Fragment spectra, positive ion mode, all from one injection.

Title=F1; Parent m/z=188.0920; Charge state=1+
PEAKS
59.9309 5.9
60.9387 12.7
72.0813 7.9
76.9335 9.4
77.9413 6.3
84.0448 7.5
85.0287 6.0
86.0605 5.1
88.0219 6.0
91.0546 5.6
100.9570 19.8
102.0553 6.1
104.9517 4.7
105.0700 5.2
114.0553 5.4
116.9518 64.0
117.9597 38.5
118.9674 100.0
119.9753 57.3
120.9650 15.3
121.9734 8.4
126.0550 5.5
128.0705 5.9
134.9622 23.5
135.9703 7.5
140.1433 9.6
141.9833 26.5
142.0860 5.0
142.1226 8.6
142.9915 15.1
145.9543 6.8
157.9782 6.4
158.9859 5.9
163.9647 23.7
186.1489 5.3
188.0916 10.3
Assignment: Tentative composition C8H14NO4+. Another ion of the same compound would help confirm this. Some main peaks are unassigned, so the spectrum may be mixed. Retention time: 5.8 min.

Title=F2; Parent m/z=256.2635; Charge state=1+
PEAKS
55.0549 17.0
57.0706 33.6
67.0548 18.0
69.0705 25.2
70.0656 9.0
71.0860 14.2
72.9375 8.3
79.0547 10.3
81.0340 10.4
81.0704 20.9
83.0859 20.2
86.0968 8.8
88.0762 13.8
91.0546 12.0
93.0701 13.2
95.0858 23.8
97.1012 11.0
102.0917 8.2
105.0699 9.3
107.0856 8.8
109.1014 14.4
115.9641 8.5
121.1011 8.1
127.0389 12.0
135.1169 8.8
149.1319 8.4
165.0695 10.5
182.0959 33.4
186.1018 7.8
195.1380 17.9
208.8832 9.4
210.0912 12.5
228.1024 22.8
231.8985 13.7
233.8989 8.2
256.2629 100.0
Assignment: Tentative composition C16H34NO+. Retention time: 5.8 min.
Peaks:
- 256.2629 precursor
- 135.1169 C10H15+ (loss of C6H19NO)
- 121.1011 C9H13+ (loss of C7H21NO)
- 109.1014 C8H13+ (loss of C8H21NO)
- 107.0856 C8H11+ (loss of C8H23NO)
- 102.0917 C5H12NO+ (loss of C11H22)
- 97.1012 C7H13+ (loss of C9H21NO)
- 95.0858 C7H11+ (loss of C9H23NO)
- 93.0701 C7H9+ (loss of C9H25NO)
- 88.0762 C4H10NO+ (loss of C12H24)
- 86.0968 C5H12N+ (loss of C11H22O)
- 83.0859 C6H11+ (loss of C10H23NO)
- 81.0704 C6H9+ (loss of C10H25NO)
- 79.0547 C6H7+ (loss of C10H27NO)
- 71.0860 C5H11+ (loss of C11H23NO)
- 70.0656 C4H8N+ (loss of C12H26O)
- 69.0705 C5H9+ (loss of C11H25NO)
- 67.0548 C5H7+ (loss of C11H27NO)
- 57.0706 C4H9+ (loss of C12H25NO)
- 55.0549 C4H7+

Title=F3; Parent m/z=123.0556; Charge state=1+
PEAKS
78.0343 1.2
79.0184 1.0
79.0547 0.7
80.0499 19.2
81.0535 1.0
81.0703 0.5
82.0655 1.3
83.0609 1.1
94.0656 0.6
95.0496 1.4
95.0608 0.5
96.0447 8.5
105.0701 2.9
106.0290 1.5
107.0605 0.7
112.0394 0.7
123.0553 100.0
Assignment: Tentatively Nicotinamide, NC(=O)c1cccnc1 or a related isomer (C6H6N2O, [M+H]+). Class: Pyridines and derivatives. Retention time: 5.8 min.
Possible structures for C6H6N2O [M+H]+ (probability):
- Nicotinamide, NC(=O)c1cccnc1: 40%
- not listed: 60%
Peaks:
- 123.0553 precursor
- 106.0290 C6H4NO+ (loss of NH3)
- 96.0447 C5H6NO+ (loss of HCN)
- 80.0499 C5H6N+ (loss of HNCO)
- 79.0184 C5H3O+ (loss of CH4N2)
- 78.0343 C5H4N+ (loss of CH3NO)

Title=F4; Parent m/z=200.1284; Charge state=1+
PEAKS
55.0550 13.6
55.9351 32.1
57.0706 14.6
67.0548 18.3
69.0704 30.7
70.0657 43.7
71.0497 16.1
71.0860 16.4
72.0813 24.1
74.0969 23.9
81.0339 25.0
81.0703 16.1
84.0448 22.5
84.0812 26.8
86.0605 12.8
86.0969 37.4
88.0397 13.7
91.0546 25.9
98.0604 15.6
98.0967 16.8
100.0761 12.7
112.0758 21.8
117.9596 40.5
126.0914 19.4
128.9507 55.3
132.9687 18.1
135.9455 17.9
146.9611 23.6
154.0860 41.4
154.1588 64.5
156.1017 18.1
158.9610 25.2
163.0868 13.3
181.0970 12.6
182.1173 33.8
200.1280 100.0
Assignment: C10H18NO3+; most likely C10H17NO3 as [M+H]+. No structure assigned. Retention time: 5.9 min.
Peaks:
- 200.1280 precursor
- 182.1173 C10H16NO2+ (loss of H2O)
- 156.1017 C8H14NO2+ (loss of C2H4O)
- 154.0860 C8H12NO2+ (loss of C2H6O)
- 126.0914 C7H12NO+ (loss of C3H6O2)
- 112.0758 C6H10NO+ (loss of C4H8O2)
- 100.0761 C5H10NO+ (loss of C5H8O2)
- 98.0967 C6H12N+ (loss of C4H6O3)
- 98.0604 C5H8NO+ (loss of C5H10O2)
- 91.0546 C7H7+ (loss of C3H11NO3)
- 88.0397 C3H6NO2+ (loss of C7H12O)
- 86.0969 C5H12N+ (loss of C5H6O3)
- 86.0605 C4H8NO+ (loss of C6H10O2)
- 84.0812 C5H10N+ (loss of C5H8O3)
- 84.0448 C4H6NO+ (loss of C6H12O2)
- 81.0703 C6H9+ (loss of C4H9NO3)
- 81.0339 C5H5O+ (loss of C5H13NO2)
- 74.0969 C4H12N+ (loss of C6H6O3)
- 72.0813 C4H10N+ (loss of C6H8O3)
- 71.0860 C5H11+ (loss of C5H7NO3)
- 71.0497 C4H7O+ (loss of C6H11NO2)
- 70.0657 C4H8N+ (loss of C6H10O3)
- 69.0704 C5H9+ (loss of C5H9NO3)
- 67.0548 C5H7+ (loss of C5H11NO3)
- 57.0706 C4H9+ (loss of C6H9NO3)
- 55.0550 C4H7+ (loss of C6H11NO3)

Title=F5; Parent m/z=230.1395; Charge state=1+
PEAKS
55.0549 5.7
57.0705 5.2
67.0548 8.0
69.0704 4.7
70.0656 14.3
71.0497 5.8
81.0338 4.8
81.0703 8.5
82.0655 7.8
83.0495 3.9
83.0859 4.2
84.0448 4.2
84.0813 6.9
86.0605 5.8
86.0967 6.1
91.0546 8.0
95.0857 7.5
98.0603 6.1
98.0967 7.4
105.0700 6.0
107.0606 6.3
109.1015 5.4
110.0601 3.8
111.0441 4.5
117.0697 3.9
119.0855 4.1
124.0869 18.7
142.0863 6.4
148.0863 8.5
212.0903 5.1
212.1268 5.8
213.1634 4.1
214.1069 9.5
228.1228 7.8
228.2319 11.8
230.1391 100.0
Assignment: Tentative composition C11H20NO4+. A better scan would help confirm this. Retention time: 5.9 min.
Peaks:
- 230.1391 precursor
- 214.1069 C10H16NO4+ (loss of CH4)
- 142.0863 C7H12NO2+ (loss of C4H8O2)
- 119.0855 C9H11+ (loss of C2H9NO4)
- 117.0697 C9H9+ (loss of C2H11NO4)
- 111.0441 C6H7O2+ (loss of C5H13NO2)
- 110.0601 C6H8NO+ (loss of C5H12O3)
- 109.1015 C8H13+ (loss of C3H7NO4)
- 105.0700 C8H9+ (loss of C3H11NO4)
- 98.0967 C6H12N+ (loss of C5H8O4)
- 98.0603 C5H8NO+ (loss of C6H12O3)
- 95.0857 C7H11+ (loss of C4H9NO4)
- 91.0546 C7H7+ (loss of C4H13NO4)
- 86.0967 C5H12N+ (loss of C6H8O4)
- 86.0605 C4H8NO+ (loss of C7H12O3)
- 84.0813 C5H10N+ (loss of C6H10O4)
- 84.0448 C4H6NO+ (loss of C7H14O3)
- 83.0859 C6H11+ (loss of C5H9NO4)
- 83.0495 C5H7O+ (loss of C6H13NO3)
- 82.0655 C5H8N+ (loss of C6H12O4)
- 81.0703 C6H9+ (loss of C5H11NO4)
- 81.0338 C5H5O+ (loss of C6H15NO3)
- 71.0497 C4H7O+ (loss of C7H13NO3)
- 70.0656 C4H8N+ (loss of C7H12O4)
- 69.0704 C5H9+ (loss of C6H11NO4)
- 67.0548 C5H7+ (loss of C6H13NO4)
- 57.0705 C4H9+ (loss of C7H11NO4)
- 55.0549 C4H7+ (loss of C7H13NO4)

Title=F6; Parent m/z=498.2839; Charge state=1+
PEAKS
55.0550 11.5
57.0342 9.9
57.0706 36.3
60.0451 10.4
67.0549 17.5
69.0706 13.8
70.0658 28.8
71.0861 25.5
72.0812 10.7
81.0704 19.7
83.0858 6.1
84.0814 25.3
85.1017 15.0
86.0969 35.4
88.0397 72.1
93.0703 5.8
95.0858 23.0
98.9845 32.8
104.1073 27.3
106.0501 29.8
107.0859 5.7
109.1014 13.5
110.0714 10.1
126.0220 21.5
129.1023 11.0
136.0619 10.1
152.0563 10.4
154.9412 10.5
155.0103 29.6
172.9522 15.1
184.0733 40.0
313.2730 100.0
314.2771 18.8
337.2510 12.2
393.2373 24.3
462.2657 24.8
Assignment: A weak lead: LPS 16:0, C22H44NO9P, [M+H]+. Retention time: 5.9 min.
Peaks:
- 337.2510 C17H38O4P+ (loss of C5H7NO5)
- 313.2730 C19H37O3+ (loss of C3H8NO6P)
- 184.0733 C5H15NO4P+
- 155.0103 C3H8O5P+
- 152.0563 C4H10NO5+
- 109.1014 C8H13+
- 107.0859 C8H11+
- 106.0501 C3H8NO3+
- 104.1073 C5H14NO+
- 98.9845 H4O4P+
- 95.0858 C7H11+
- 93.0703 C7H9+
- 88.0397 C3H6NO2+
- 86.0969 C5H12N+
- 85.1017 C6H13+
- 84.0814 C5H10N+
- 83.0858 C6H11+
- 81.0704 C6H9+
- 72.0812 C4H10N+
- 71.0861 C5H11+
- 70.0658 C4H8N+
- 69.0706 C5H9+
- 67.0549 C5H7+
- 60.0451 C2H6NO+
- 57.0706 C4H9+
- 57.0342 C3H5O+
- 55.0550 C4H7+

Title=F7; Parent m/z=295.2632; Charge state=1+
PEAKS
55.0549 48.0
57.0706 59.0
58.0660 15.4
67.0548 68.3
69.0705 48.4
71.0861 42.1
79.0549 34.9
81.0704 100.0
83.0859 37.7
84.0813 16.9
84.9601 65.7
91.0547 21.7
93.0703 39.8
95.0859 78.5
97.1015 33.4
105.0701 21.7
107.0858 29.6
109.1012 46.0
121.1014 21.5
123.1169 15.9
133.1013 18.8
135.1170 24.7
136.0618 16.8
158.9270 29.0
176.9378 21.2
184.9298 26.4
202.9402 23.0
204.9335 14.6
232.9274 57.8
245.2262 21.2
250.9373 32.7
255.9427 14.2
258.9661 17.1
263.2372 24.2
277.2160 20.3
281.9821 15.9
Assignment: Precursor loses CH4O to 263.2372. Low-mass fragments fit 135.1170 C10H15+, 123.1169 C9H15+, 121.1014 C9H13+, 109.1012 C8H13+, 107.0858 C8H11+, 97.1015 C7H13+, 95.0859 C7H11+, 93.0703 C7H9+, 91.0547 C7H7+, 84.0813 C5H10N+, 83.0859 C6H11+, 81.0704 C6H9+, 79.0549 C6H7+, 71.0861 C5H11+, 69.0705 C5H9+, 67.0548 C5H7+, 58.0660 C3H8N+, 57.0706 C4H9+, 55.0549 C4H7+. Retention time: 5.9 min.

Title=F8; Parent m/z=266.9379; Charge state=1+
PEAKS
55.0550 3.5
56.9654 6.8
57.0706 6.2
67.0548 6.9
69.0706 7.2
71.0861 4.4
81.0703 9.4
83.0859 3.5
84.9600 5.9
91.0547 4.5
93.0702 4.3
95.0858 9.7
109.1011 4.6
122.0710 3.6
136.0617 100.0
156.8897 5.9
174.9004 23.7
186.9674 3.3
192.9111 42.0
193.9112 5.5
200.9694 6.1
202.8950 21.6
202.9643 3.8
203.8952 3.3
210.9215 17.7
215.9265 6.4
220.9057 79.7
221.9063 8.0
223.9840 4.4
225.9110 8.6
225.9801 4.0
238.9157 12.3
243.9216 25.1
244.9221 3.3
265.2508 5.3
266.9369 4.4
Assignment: Reads as inorganic or metal-containing ion. A better scan would help confirm this. Retention time: 5.9 min.

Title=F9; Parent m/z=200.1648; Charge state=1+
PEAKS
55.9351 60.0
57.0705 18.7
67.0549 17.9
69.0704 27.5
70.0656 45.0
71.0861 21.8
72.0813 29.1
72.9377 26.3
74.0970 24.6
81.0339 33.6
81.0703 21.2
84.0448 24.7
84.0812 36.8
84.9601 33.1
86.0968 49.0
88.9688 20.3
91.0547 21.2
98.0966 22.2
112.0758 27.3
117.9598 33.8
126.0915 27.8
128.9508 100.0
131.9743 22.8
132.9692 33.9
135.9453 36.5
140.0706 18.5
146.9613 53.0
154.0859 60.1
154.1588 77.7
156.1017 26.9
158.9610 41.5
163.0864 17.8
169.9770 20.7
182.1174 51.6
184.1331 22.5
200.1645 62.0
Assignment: C11H22NO2+; most likely C11H21NO2 as [M+H]+. No structure assigned. A better scan would help confirm this. Retention time: 5.9 min.
Peaks:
- 200.1645 precursor
- 184.1331 C10H18NO2+ (loss of CH4)
- 156.1017 C8H14NO2+ (loss of C3H8)
- 154.1588 C10H20N+ (loss of CH2O2)
- 126.0915 C7H12NO+ (loss of C4H10O)
- 112.0758 C6H10NO+ (loss of C5H12O)
- 98.0966 C6H12N+ (loss of C5H10O2)
- 91.0547 C7H7+ (loss of C4H15NO2)
- 86.0968 C5H12N+ (loss of C6H10O2)
- 84.0812 C5H10N+ (loss of C6H12O2)
- 84.0448 C4H6NO+ (loss of C7H16O)
- 81.0703 C6H9+ (loss of C5H13NO2)
- 81.0339 C5H5O+ (loss of C6H17NO)
- 74.0970 C4H12N+ (loss of C7H10O2)
- 72.0813 C4H10N+ (loss of C7H12O2)
- 71.0861 C5H11+ (loss of C6H11NO2)
- 70.0656 C4H8N+ (loss of C7H14O2)
- 69.0704 C5H9+ (loss of C6H13NO2)
- 67.0549 C5H7+ (loss of C6H15NO2)
- 57.0705 C4H9+ (loss of C7H13NO2)

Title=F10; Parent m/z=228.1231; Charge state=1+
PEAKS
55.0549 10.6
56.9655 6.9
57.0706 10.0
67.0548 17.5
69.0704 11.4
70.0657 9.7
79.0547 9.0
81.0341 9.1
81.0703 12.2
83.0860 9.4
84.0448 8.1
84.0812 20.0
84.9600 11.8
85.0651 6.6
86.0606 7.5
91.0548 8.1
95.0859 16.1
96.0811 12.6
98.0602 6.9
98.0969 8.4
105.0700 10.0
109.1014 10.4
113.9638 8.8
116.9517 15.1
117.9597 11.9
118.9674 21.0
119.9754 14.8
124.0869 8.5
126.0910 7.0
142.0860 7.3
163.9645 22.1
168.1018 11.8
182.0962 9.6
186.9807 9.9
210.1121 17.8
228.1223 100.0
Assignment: Ion formula C11H18NO4+; adduct and structure open. A better scan would help confirm this. Retention time: 5.9 min.
Peaks:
- 228.1223 precursor
- 210.1121 C11H16NO3+ (loss of H2O)
- 168.1018 C9H14NO2+ (loss of C2H4O2)
- 142.0860 C7H12NO2+ (loss of C4H6O2)
- 126.0910 C7H12NO+ (loss of C4H6O3)
- 109.1014 C8H13+ (loss of C3H5NO4)
- 105.0700 C8H9+ (loss of C3H9NO4)
- 98.0969 C6H12N+ (loss of C5H6O4)
- 98.0602 C5H8NO+ (loss of C6H10O3)
- 96.0811 C6H10N+ (loss of C5H8O4)
- 95.0859 C7H11+ (loss of C4H7NO4)
- 91.0548 C7H7+ (loss of C4H11NO4)
- 86.0606 C4H8NO+ (loss of C7H10O3)
- 85.0651 C5H9O+ (loss of C6H9NO3)
- 84.0812 C5H10N+ (loss of C6H8O4)
- 84.0448 C4H6NO+ (loss of C7H12O3)
- 83.0860 C6H11+ (loss of C5H7NO4)
- 81.0703 C6H9+ (loss of C5H9NO4)
- 81.0341 C5H5O+ (loss of C6H13NO3)
- 79.0547 C6H7+ (loss of C5H11NO4)
- 70.0657 C4H8N+ (loss of C7H10O4)
- 69.0704 C5H9+ (loss of C6H9NO4)
- 67.0548 C5H7+ (loss of C6H11NO4)
- 57.0706 C4H9+ (loss of C7H9NO4)
- 55.0549 C4H7+ (loss of C7H11NO4)

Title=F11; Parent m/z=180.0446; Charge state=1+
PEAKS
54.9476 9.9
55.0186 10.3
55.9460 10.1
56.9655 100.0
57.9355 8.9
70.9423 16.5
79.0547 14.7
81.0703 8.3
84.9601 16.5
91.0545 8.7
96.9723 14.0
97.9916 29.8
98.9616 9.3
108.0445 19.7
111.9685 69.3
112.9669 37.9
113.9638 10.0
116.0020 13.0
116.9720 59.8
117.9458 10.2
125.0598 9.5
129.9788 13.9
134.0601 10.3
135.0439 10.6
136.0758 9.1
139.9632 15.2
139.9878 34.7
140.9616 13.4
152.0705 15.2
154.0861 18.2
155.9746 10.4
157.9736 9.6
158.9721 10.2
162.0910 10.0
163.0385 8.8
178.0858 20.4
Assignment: Reads as inorganic or metal-containing ion. A better scan would help confirm this. Retention time: 5.9 min.

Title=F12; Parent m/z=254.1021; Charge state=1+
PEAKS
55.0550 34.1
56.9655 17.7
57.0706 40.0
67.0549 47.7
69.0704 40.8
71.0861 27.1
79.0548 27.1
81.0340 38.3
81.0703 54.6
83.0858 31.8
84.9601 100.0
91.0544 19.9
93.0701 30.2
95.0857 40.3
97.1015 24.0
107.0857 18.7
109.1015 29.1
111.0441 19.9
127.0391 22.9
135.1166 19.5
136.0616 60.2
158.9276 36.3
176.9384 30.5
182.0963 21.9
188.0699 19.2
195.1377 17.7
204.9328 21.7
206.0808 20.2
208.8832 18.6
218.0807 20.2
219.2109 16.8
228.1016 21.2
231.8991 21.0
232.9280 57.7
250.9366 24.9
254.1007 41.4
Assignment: Tentative composition C12H16NO5+. The call may need more than this one scan. Retention time: 5.9 min.
Peaks:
- 254.1007 precursor
- 218.0807 C12H12NO3+ (loss of 2 H2O)
- 206.0808 C11H12NO3+ (loss of CH4O2)
- 136.0616 C4H10NO4+ (loss of C8H6O)
- 135.1166 C10H15+ (loss of C2HNO5)
- 127.0391 C6H7O3+ (loss of C6H9NO2)
- 111.0441 C6H7O2+ (loss of C6H9NO3)
- 109.1015 C8H13+ (loss of C4H3NO5)
- 107.0857 C8H11+ (loss of C4H5NO5)
- 97.1015 C7H13+ (loss of C5H3NO5)
- 95.0857 C7H11+ (loss of C5H5NO5)
- 93.0701 C7H9+ (loss of C5H7NO5)
- 91.0544 C7H7+ (loss of C5H9NO5)
- 83.0858 C6H11+ (loss of C6H5NO5)
- 81.0703 C6H9+ (loss of C6H7NO5)
- 81.0340 C5H5O+ (loss of C7H11NO4)
- 79.0548 C6H7+ (loss of C6H9NO5)
- 71.0861 C5H11+ (loss of C7H5NO5)
- 69.0704 C5H9+ (loss of C7H7NO5)
- 67.0549 C5H7+ (loss of C7H9NO5)
- 57.0706 C4H9+ (loss of C8H7NO5)
- 55.0550 C4H7+ (loss of C8H9NO5)

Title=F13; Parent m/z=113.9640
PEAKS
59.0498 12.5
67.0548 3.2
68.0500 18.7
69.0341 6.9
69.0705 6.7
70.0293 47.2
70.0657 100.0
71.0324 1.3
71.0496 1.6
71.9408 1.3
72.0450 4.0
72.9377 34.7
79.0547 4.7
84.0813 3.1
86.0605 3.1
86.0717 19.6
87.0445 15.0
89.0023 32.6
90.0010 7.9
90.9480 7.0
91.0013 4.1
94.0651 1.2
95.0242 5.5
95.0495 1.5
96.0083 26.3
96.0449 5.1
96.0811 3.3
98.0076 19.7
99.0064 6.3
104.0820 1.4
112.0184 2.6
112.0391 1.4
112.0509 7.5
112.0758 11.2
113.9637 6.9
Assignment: No annotation. Retention time: 6.0 min.

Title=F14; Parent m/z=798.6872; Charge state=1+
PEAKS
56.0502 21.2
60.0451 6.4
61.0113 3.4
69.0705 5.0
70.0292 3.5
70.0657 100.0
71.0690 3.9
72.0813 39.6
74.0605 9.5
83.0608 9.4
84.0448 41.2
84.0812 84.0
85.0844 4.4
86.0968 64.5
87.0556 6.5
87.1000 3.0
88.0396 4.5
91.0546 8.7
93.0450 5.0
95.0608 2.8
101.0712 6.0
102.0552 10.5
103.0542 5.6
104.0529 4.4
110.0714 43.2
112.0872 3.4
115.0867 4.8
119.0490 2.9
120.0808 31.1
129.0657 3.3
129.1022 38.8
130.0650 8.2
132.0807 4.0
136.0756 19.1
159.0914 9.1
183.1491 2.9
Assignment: Low-mass fragments fit 159.0914 C10H11N2+, 130.0650 C9H8N+, 120.0808 C8H10N+, 110.0714 C5H8N3+, 103.0542 C8H7+, 102.0552 C4H8NO2+, 101.0712 C4H9N2O+, 91.0546 C7H7+, 87.0556 C3H7N2O+, 86.0968 C5H12N+, 84.0812 C5H10N+, 84.0448 C4H6NO+, 83.0608 C4H7N2+, 74.0605 C3H8NO+, 72.0813 C4H10N+, 70.0657 C4H8N+, 69.0705 C5H9+, 60.0451 C2H6NO+, 56.0502 C3H6N+. Retention time: 6.0 min.

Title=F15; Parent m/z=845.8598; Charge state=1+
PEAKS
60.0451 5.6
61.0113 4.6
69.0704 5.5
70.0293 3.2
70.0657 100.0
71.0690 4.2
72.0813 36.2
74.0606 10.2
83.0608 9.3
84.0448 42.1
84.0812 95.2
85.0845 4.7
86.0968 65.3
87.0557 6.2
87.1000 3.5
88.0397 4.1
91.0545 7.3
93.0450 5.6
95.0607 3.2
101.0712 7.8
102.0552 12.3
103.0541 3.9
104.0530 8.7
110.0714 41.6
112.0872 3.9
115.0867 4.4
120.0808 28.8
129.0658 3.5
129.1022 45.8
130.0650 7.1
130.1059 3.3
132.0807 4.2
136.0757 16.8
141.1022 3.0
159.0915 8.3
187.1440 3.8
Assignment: Low-mass fragments fit 159.0915 C10H11N2+, 130.0650 C9H8N+, 120.0808 C8H10N+, 110.0714 C5H8N3+, 102.0552 C4H8NO2+, 101.0712 C4H9N2O+, 93.0450 C5H5N2+, 91.0545 C7H7+, 87.0557 C3H7N2O+, 86.0968 C5H12N+, 84.0812 C5H10N+, 84.0448 C4H6NO+, 83.0608 C4H7N2+, 74.0606 C3H8NO+, 72.0813 C4H10N+, 70.0657 C4H8N+, 69.0704 C5H9+, 60.0451 C2H6NO+. Retention time: 6.0 min.

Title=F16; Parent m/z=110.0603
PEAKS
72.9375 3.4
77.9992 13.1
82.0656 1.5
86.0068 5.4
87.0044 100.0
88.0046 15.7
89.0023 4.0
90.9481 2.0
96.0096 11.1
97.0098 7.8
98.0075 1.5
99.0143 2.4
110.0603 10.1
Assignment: Ion formula C6H8NO+; adduct and structure open. A better scan would help confirm this. Some main peaks are unassigned, so the spectrum may be mixed. Retention time: 6.0 min.

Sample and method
Organism or sample type: Mus musculus
Acquired on: Q Exactive Plus
Preparation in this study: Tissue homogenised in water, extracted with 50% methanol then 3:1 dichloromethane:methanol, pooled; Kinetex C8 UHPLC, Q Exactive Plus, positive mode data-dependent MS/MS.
Sample metadata: strain: C3H/HeJ; method: C8 column, positive mode, Q Exactive Plus; treatment: infected, carnitine; health: acute Chagas disease; time: 17 days after infection; material: oesophagus
Data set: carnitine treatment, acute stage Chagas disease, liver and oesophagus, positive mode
